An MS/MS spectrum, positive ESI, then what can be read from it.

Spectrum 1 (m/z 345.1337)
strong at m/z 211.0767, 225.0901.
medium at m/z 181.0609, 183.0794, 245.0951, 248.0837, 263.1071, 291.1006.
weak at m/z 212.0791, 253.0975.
Likely formula C19H20O6 ([M+H]+, ion C19H21O6+). RT 2.4 min.
Possible structures for C19H20O6 [M+H]+ (probability): Carpinontriol A, O=C1CC(O)C(O)Cc2ccc(O)c(c2)-c2cc(ccc2O)CC1O, p=0.10; Apteniol f, COc1cc(CCC(=O)O)ccc1Oc1ccccc1CCC(=O)O, p=0.08; COc1ccc(CCC(=O)O)cc1-c1cc(CCC(=O)O)ccc1O, p=0.05; O=C1CC(O)Cc2ccc(O)c(c2)-c2cc(ccc2O)CC(O)C1O, p=0.05; something else, p=0.72
Annotated peaks: 291.1006 = C19H15O3+ loss of 3 H2O; 263.1071 = C18H15O2+ loss of CH6O4; 248.0837 = C17H12O2+•; 245.0951 = C18H13O+; 225.0901 = C15H13O2+; 211.0767 = C14H11O2+; 183.0794 = C13H11O+

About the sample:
Organism: Homo sapiens
Acquired on: maXis
This injection: material: hand skin swab; treatment: immunosuppressant therapy after organ transplant; extract: methanol 100%; clinical group: transplant recipients, chronic illness; side: Left; time: clinic visit; method: reverse phase C18, ESI positive, maXis Impact HD
Dataset: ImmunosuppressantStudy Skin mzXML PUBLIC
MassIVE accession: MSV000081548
